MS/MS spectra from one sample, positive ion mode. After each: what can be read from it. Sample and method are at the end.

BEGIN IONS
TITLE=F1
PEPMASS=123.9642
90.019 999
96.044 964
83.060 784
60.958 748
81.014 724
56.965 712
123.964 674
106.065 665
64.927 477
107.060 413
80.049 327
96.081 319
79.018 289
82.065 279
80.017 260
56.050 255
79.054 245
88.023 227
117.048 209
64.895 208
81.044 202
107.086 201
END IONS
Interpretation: Not annotated. Eluted at 62 s.

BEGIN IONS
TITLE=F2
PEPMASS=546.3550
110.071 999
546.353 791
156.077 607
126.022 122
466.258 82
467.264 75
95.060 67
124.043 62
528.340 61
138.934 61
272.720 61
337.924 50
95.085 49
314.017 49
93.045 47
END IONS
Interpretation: Likely formula C30H47N3O6 ([M+H]+, ion C30H48N3O6+). This scan alone may not settle the call. Estimated probability 0.79. Eluted at 280 s.
Structure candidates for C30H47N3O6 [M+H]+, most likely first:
  0.10 His-CA, CC(CCC(=O)NC(Cc1cnc[nH]1)C(=O)O)C1CCC2C3C(O)CC4CC(O)CCC4(C)C3CC(O)C12C
  0.05 His-bMCA, CC(CCC(=O)NC(Cc1cnc[nH]1)C(=O)O)C1CCC2C3C(O)C(O)C4CC(O)CCC4(C)C3CCC12C (in silico)
  0.85 other
Peak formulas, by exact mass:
  546.353 C30H48N3O6+ precursor
  528.340 C30H46N3O5+ (loss of H2O)
  156.077 C6H10N3O2+
  110.071 C5H8N3+
  95.085 C7H11+
  95.060 C5H7N2+
  93.045 C5H5N2+

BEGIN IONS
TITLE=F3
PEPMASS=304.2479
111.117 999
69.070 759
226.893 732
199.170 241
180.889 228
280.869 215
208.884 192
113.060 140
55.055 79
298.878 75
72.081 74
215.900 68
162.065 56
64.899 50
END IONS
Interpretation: Likely 2,2,4-Trimethyl-1,3-pentadienol diisobutyrate, CC(C)C(=O)OCC(C)(C)C(OC(=O)C(C)C)C(C)C (C16H30O4, [M+NH4]+). Estimated probability 0.71. Eluted at 73 s.
Structure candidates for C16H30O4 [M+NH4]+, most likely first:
  0.71 2,2,4-Trimethyl-1,3-pentadienol diisobutyrate, CC(C)C(=O)OCC(C)(C)C(OC(=O)C(C)C)C(C)C
  0.10 (3-butanoyloxy-2,2,4-trimethylpentyl) butanoate, CCCC(=O)OCC(C)(C)C(OC(=O)CCC)C(C)C
  0.05 2,4,4-trimethylpentane-1,3-diyl bis(2-methylpropanoate), CC(C)C(=O)OCC(C)C(OC(=O)C(C)C)C(C)(C)C
  0.14 other
Peak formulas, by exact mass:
  199.170 C12H23O2+ (loss of C4H11NO2)
  113.060 C6H9O2+ (loss of C10H25NO2)
  111.117 C8H15+ (loss of C8H19NO4)
  69.070 C5H9+
  55.055 C4H7+

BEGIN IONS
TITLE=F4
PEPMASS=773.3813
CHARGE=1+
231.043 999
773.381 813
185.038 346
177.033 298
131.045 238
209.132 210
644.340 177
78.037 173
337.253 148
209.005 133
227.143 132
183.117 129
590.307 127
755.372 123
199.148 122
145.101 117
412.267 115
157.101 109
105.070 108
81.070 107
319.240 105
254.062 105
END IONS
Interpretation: Losses from the precursor: H2O to 755.372, C5H7NO3 to 644.340. By mass alone: 157.101 C12H13+, 105.070 C8H9+, 81.070 C6H9+. Eluted at 319 s.

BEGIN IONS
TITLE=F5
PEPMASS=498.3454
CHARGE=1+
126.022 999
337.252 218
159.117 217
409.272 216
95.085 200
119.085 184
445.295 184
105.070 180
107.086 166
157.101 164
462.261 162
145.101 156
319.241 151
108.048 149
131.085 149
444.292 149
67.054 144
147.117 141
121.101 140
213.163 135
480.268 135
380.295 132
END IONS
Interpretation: Best ion formula, uncertain: C27H48NO7+. Estimated probability 0.53. Eluted at 300 s.
Peak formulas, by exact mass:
  445.295 C27H41O5+ (loss of 2 H2O + NH3)
  409.272 C27H37O3+ (loss of H11NO4)
  380.295 C26H38NO+ (loss of CH10O6)
  337.252 C24H33O+ (loss of C3H15NO6)
  319.241 C24H31+ (loss of C3H17NO7)
  213.163 C16H21+
  157.101 C12H13+
  147.117 C11H15+
  131.085 C10H11+
  119.085 C9H11+
  107.086 C8H11+
  105.070 C8H9+
  95.085 C7H11+
  67.054 C5H7+

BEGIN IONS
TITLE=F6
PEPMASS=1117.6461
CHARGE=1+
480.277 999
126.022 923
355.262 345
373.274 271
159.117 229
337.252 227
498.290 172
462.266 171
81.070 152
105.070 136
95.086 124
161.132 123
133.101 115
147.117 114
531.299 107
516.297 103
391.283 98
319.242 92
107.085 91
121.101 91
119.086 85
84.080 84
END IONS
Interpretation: By mass alone: 161.132 C12H17+, 147.117 C11H15+, 119.086 C9H11+, 107.085 C8H11+, 105.070 C8H9+, 95.086 C7H11+, 84.080 C5H10N+, 81.070 C6H9+. Eluted at 310 s.

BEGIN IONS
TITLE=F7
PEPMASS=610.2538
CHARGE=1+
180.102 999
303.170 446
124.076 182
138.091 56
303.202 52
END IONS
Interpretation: By mass alone: 138.091 C8H12NO+, 124.076 C7H10NO+. Ranked ion formulas (unconfirmed): C35H36N3O7+, score 0.11. Eluted at 266 s.

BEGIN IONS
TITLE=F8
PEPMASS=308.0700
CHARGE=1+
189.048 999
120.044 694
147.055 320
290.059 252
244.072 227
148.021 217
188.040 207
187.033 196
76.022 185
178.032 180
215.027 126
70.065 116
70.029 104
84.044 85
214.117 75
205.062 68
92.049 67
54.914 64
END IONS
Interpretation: Losses from the precursor: H2O to 290.059. Ranked ion formulas (unconfirmed): C13H14N3O4S+, score 0.77. The first would be C13H13N3O4S as [M+H]+. Assuming C13H14N3O4S+: fragment formulas: 290.059 C13H12N3O3S+, 244.072 C12H10N3O3+, 215.027 C11H7N2OS+, 189.048 C10H9N2S+, 187.033 C10H7N2S+, 178.032 C9H8NOS+, 148.021 C8H6NS+, 147.055 C8H7N2O+, 120.044 C7H6NO+, 92.049 C6H6N+, 84.044 C4H6NO+, 76.022 C2H6NS+, 70.065 C4H8N+, 70.029 C3H4NO+. Eluted at 217 s.

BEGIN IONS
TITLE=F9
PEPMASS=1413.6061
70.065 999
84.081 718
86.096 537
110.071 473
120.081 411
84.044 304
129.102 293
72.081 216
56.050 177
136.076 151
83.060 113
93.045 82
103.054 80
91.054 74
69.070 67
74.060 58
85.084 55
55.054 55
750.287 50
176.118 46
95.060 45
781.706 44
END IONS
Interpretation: By mass alone: 136.076 C8H10NO+, 129.102 C6H13N2O+, 120.081 C8H10N+, 110.071 C5H8N3+, 103.054 C8H7+, 93.045 C5H5N2+, 91.054 C7H7+, 86.096 C5H12N+, 84.081 C5H10N+, 84.044 C4H6NO+, 83.060 C4H7N2+, 74.060 C3H8NO+, 72.081 C4H10N+, 70.065 C4H8N+, 69.070 C5H9+, 56.050 C3H6N+, 55.054 C4H7+. Eluted at 293 s.

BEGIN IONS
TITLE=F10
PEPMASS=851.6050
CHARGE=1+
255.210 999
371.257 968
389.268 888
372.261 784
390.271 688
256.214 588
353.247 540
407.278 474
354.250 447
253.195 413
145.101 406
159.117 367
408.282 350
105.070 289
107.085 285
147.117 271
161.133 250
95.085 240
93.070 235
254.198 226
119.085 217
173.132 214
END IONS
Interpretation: By mass alone: 173.132 C13H17+, 161.133 C12H17+, 147.117 C11H15+, 119.085 C9H11+, 107.085 C8H11+, 105.070 C8H9+, 95.085 C7H11+, 93.070 C7H9+. Eluted at 338 s.

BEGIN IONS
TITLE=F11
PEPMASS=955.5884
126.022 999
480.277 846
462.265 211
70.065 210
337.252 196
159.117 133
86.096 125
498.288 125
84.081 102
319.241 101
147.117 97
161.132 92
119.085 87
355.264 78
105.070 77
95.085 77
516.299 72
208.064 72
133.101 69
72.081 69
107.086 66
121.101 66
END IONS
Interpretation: Likely formula C27H43NO4S ([2M+H]+, ion C54H87N2O8S2+). This ion alone may not settle the call. Estimated probability 0.73. Eluted at 314 s.
Peak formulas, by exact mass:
  355.264 C24H35O2+
  208.064 C7H14NO4S+
  161.132 C12H17+
  147.117 C11H15+
  126.022 C2H8NO3S+
  119.085 C9H11+
  107.086 C8H11+
  105.070 C8H9+
  95.085 C7H11+
  86.096 C5H12N+
  84.081 C5H10N+
  72.081 C4H10N+
  70.065 C4H8N+

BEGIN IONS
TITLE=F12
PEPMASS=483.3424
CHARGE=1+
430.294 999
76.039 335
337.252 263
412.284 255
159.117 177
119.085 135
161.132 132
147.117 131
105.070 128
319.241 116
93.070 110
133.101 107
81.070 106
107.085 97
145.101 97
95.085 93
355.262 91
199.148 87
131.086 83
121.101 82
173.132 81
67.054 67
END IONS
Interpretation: [M+NH4]+ of C26H43NO6; probably glycohyocholic acid, CC(CCC(=O)NCC(=O)O)C1CCC2C3C(O)C(O)C4CC(O)CCC4(C)C3CCC12C or a near isomer. Estimated probability 0.80. Eluted at 314 s.
Structure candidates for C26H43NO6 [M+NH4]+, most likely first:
  0.43 glycohyocholic acid, CC(CCC(=O)NCC(=O)O)C1CCC2C3C(O)C(O)C4CC(O)CCC4(C)C3CCC12C
  0.06 CC(CCC(=O)NCC(=O)O)C1CCC2C3(O)CCC4CC(O)CCC4(C)C3CC(O)C12C
  0.05 CC(CCC(=O)NCC(=O)O)C1CCC2C3CC(O)C4(O)CC(O)CCC4(C)C3CCC12C
  0.46 other
Peak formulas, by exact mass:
  430.294 C26H40NO4+ (loss of 2 H2O + NH3)
  412.284 C26H38NO3+ (loss of H9NO3)
  355.262 C24H35O2+ (loss of C2H12N2O4)
  337.252 C24H33O+ (loss of C2H14N2O5)
  319.241 C24H31+ (loss of C2H16N2O6)
  199.148 C15H19+
  173.132 C13H17+
  161.132 C12H17+
  147.117 C11H15+
  131.086 C10H11+
  119.085 C9H11+
  107.085 C8H11+
  105.070 C8H9+
  95.085 C7H11+
  93.070 C7H9+
  81.070 C6H9+
  76.039 C2H6NO2+
  67.054 C5H7+

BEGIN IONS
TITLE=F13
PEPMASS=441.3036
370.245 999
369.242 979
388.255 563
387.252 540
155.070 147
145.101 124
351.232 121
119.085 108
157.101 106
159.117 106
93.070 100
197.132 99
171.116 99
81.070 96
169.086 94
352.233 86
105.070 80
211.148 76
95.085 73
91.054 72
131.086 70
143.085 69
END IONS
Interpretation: Likely formula C24H38O6 ([M+NH4]+, ion C24H42NO6+). The selected precursor is its M+1 isotope peak. Estimated probability 0.90. Eluted at 322 s.

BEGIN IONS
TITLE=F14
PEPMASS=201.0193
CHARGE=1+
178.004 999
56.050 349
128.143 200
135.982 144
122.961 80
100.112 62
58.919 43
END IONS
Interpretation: Best ion formula, uncertain: C6H10NaO4S+. This ion alone may not settle the call. Much of the strong signal is not assigned to this ion. Eluted at 62 s.

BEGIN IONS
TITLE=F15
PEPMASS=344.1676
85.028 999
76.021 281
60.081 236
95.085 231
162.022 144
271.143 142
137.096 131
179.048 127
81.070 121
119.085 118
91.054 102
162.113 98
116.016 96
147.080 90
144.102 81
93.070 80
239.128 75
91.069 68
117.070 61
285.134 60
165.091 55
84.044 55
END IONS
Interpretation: By mass alone: 162.113 C7H16NO3+, 119.085 C9H11+, 117.070 C9H9+, 95.085 C7H11+, 93.070 C7H9+, 91.054 C7H7+, 85.028 C4H5O2+, 84.044 C4H6NO+, 81.070 C6H9+, 60.081 C3H10N+. Ranked ion formulas (unconfirmed): C20H26NO2S+, score 0.13. Eluted at 247 s.

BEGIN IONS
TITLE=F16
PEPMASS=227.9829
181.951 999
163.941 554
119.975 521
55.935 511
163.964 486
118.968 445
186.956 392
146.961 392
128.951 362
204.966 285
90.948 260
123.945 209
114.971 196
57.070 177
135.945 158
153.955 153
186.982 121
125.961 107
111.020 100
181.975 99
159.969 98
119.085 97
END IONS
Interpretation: Reads as inorganic or metal-containing ion. Estimated probability 0.80. Eluted at 225 s.

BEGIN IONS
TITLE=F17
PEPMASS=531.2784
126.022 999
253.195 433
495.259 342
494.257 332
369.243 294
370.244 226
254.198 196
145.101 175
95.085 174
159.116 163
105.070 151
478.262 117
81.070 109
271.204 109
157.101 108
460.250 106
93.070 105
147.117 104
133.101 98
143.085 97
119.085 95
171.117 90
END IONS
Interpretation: Best ion formula, uncertain: C26H44NO8S+. The selected precursor is its M+1 isotope peak. Estimated probability 0.72. Eluted at 285 s.

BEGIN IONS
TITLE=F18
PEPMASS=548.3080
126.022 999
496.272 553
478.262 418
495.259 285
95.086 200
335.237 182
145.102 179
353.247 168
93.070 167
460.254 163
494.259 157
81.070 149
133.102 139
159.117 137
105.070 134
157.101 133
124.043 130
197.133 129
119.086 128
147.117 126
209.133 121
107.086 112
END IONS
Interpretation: Likely formula C26H43NO8S ([M+NH4]+, ion C26H47N2O8S+). The selected precursor is its M+1 isotope peak. Estimated probability 0.83. Eluted at 290 s.

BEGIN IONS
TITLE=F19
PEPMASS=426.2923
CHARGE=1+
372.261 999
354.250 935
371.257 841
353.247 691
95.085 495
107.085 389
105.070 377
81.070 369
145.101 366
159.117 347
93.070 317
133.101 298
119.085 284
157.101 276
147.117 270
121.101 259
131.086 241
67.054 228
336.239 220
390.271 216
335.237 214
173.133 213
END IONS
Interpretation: Likely formula C24H40O6 ([M+H]+, ion C24H41O6+). The selected precursor is its M+1 isotope peak. Estimated probability 0.92. Eluted at 324 s.

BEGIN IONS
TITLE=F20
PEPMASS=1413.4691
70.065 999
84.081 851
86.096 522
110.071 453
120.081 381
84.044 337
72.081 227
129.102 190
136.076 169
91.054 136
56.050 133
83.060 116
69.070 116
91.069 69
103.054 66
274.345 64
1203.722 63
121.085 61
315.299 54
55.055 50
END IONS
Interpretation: By mass alone: 136.076 C8H10NO+, 120.081 C8H10N+, 110.071 C5H8N3+, 103.054 C8H7+, 91.054 C7H7+, 86.096 C5H12N+, 84.081 C5H10N+, 84.044 C4H6NO+, 83.060 C4H7N2+, 72.081 C4H10N+, 70.065 C4H8N+, 69.070 C5H9+, 56.050 C3H6N+, 55.055 C4H7+. Eluted at 297 s.

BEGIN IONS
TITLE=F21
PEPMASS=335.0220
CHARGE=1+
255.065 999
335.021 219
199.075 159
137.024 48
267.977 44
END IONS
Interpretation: Likely formula C15H10O7S ([M+H]+, ion C15H11O7S+). This scan alone may not settle the call. Estimated probability 0.93. Eluted at 271 s.
Peak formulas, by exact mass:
  335.021 C15H11O7S+ precursor
  255.065 C15H11O4+ (loss of SO3)
  199.075 C13H11O2+ (loss of C2O5S)
  137.024 C7H5O3+ (loss of C8H6O4S)

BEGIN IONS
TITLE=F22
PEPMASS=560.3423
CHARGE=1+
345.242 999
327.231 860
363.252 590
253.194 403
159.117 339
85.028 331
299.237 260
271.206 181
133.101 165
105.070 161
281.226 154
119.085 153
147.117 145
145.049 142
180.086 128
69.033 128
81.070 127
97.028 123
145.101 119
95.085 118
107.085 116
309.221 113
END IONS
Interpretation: Likely formula C28H46O10 ([M+NH4]+, ion C28H50NO10+). Estimated probability 0.99. Eluted at 286 s.
Peak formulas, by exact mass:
  363.252 C22H35O4+ (loss of C6H15NO6)
  299.237 C21H31O+
  281.226 C21H29+
  271.206 C19H27O+
  253.194 C19H25+
  180.086 C6H14NO5+
  147.117 C11H15+
  145.049 C6H9O4+
  119.085 C9H11+
  107.085 C8H11+
  105.070 C8H9+
  97.028 C5H5O2+
  95.085 C7H11+
  85.028 C4H5O2+
  81.070 C6H9+
  69.033 C4H5O+

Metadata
Source: Mus musculus
Acquired on: Q Exactive
Genotype: Baat knockout
Extract: 70% methanol
Material: gallbladder
Title: BAAT knockout mouse metabolome
Accession: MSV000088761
